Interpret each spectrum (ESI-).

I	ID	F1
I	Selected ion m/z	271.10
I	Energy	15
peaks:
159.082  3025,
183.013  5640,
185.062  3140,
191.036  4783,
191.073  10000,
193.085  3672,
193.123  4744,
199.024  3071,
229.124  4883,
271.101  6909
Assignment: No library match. Formula: undetermined. It comes off at 9.4 min.

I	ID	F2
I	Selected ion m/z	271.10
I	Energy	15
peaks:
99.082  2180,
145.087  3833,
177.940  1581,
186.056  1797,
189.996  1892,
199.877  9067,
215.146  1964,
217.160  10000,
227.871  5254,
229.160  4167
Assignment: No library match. Formula: undetermined. Fragments with one fitting formula: 145.087 C7H13O3-, 99.082 C6H11O-. It comes off at 11.7 min.

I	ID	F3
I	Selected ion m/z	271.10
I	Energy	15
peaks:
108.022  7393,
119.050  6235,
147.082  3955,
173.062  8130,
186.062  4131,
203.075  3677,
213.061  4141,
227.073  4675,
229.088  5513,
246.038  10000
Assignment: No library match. Formula: undetermined. It comes off at 8.1 min.

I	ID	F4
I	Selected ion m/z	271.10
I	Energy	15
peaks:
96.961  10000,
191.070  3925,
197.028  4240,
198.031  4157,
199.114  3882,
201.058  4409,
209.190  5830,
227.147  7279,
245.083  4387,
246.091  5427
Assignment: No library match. Formula: undetermined. It comes off at 10.3 min.

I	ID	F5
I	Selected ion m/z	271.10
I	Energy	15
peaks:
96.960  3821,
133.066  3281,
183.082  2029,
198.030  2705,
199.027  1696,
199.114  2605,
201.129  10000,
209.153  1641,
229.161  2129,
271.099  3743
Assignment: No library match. Formula: undetermined. It comes off at 10.1 min.

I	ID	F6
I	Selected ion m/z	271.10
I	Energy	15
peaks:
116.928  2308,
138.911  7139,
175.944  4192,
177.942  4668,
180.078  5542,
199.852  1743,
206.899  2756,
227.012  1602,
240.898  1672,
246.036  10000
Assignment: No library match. Formula: undetermined. It comes off at 14.3 min.

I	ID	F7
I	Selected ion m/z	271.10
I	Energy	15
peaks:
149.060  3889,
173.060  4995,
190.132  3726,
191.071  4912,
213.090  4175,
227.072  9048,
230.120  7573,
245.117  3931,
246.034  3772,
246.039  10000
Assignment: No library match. Formula: undetermined. It comes off at 8.1 min.

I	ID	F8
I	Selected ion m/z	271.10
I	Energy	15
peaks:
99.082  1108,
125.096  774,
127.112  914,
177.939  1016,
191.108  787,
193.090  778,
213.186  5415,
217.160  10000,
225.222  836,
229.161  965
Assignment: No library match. Formula: undetermined. Fragments with one fitting formula: 99.082 C6H11O-. It comes off at 12.0 min.

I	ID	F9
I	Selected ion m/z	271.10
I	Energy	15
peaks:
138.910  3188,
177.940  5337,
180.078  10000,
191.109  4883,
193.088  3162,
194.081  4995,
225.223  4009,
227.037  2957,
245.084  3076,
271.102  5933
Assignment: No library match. Formula: undetermined. It comes off at 13.5 min.

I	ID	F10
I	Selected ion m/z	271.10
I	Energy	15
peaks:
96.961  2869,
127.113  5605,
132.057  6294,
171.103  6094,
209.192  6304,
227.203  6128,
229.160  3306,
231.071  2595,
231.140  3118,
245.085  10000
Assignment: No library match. Formula: undetermined. Fragments with one fitting formula: 171.103 C9H15O3-. It comes off at 10.8 min.

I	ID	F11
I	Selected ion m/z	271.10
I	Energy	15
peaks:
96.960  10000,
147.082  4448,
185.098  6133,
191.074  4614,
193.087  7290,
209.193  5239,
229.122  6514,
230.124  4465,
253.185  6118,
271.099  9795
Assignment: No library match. Formula: undetermined. It comes off at 9.8 min.

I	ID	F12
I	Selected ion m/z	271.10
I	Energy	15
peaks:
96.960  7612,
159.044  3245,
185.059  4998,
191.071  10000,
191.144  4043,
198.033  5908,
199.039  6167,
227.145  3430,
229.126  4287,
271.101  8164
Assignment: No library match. Formula: undetermined. It comes off at 10.2 min.

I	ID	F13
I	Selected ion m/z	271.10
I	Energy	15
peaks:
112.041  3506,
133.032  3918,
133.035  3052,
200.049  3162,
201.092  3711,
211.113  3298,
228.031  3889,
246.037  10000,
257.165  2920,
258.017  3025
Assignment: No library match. Formula: undetermined. It comes off at 7.9 min.

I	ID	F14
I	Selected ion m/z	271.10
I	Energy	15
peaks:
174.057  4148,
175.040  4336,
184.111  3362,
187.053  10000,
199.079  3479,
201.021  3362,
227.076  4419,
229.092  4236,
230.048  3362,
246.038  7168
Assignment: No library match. Formula: undetermined. It comes off at 7.3 min.

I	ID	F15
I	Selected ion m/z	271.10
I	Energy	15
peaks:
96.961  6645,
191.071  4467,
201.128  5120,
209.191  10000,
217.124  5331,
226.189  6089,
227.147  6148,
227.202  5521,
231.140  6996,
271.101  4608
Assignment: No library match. Formula: undetermined. It comes off at 10.5 min.

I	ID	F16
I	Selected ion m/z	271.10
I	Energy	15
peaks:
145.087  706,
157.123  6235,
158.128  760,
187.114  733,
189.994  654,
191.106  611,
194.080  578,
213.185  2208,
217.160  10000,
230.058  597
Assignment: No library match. Formula: undetermined. Fragments with one fitting formula: 157.123 C9H17O2-, 145.087 C7H13O3-. It comes off at 12.1 min.

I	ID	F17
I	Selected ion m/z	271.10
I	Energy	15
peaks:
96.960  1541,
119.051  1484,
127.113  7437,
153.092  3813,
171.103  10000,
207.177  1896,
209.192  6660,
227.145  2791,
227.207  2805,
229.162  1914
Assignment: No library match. Formula: undetermined. Fragments with one fitting formula: 171.103 C9H15O3-, 127.113 C8H15O-. It comes off at 10.7 min.

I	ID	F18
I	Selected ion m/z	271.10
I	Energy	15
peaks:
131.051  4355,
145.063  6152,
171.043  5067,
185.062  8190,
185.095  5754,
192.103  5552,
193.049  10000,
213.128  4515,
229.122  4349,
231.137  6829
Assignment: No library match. Formula: undetermined. It comes off at 8.8 min.

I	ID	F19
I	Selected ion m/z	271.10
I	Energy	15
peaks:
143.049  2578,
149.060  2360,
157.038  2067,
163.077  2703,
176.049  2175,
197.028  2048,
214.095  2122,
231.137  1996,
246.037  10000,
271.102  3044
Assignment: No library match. Formula: undetermined. It comes off at 8.5 min.

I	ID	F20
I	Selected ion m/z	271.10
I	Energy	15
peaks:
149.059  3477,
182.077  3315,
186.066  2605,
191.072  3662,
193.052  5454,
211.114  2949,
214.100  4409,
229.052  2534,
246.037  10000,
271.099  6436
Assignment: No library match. Formula: undetermined. It comes off at 8.6 min.

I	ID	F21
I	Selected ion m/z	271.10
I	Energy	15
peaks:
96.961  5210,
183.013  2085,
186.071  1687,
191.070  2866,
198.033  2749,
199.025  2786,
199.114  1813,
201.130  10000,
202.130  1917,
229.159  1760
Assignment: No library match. Formula: undetermined. It comes off at 10.2 min.

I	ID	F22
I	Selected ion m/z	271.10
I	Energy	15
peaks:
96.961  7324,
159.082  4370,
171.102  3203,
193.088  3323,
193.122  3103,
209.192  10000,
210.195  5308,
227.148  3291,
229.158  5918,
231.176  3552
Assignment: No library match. Formula: undetermined. It comes off at 10.6 min.

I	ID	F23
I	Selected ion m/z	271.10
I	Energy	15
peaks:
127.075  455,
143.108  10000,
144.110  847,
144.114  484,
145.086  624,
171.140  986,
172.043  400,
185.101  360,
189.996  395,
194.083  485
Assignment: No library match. Formula: undetermined. Fragments with one fitting formula: 143.108 C8H15O2-. It comes off at 12.4 min.

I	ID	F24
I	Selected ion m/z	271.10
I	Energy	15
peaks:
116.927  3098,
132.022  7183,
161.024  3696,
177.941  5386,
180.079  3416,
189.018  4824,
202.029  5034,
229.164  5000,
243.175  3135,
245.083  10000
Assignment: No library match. Formula: undetermined. It comes off at 12.6 min.

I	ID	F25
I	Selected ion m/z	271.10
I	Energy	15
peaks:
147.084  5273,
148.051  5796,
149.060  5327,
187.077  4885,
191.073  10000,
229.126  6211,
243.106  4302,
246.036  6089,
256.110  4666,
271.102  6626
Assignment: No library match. Formula: undetermined. It comes off at 8.7 min.

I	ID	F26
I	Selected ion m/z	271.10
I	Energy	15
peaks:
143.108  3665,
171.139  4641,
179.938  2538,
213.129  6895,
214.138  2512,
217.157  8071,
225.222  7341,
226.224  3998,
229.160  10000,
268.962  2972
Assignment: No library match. Formula: undetermined. It comes off at 12.2 min.

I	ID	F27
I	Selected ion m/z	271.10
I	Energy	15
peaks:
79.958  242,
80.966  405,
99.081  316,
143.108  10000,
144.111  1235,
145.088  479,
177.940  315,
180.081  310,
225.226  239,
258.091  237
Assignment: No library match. Formula: undetermined. Fragments with one fitting formula: 143.108 C8H15O2-. It comes off at 12.3 min.

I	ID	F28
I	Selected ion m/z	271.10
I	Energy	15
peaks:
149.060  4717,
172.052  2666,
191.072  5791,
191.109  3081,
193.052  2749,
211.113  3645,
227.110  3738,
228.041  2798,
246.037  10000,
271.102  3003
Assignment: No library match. Formula: undetermined. It comes off at 8.5 min.

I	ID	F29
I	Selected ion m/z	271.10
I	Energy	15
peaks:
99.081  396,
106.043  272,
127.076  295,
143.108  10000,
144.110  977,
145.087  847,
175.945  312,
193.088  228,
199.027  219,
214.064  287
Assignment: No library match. Formula: undetermined. Fragments with one fitting formula: 145.087 C7H13O3-, 143.108 C8H15O2-. It comes off at 12.3 min.

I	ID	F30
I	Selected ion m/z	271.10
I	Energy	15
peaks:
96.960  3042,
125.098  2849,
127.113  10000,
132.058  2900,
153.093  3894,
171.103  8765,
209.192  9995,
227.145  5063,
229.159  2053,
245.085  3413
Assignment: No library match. Formula: undetermined. Fragments with one fitting formula: 127.113 C8H15O-. It comes off at 10.8 min.

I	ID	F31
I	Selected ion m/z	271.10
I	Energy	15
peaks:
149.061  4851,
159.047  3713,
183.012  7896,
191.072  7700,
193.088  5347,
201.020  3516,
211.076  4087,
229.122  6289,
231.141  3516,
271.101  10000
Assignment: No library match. Formula: undetermined. It comes off at 9.2 min.

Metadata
Instrument: Waters SYNAPT G2-S
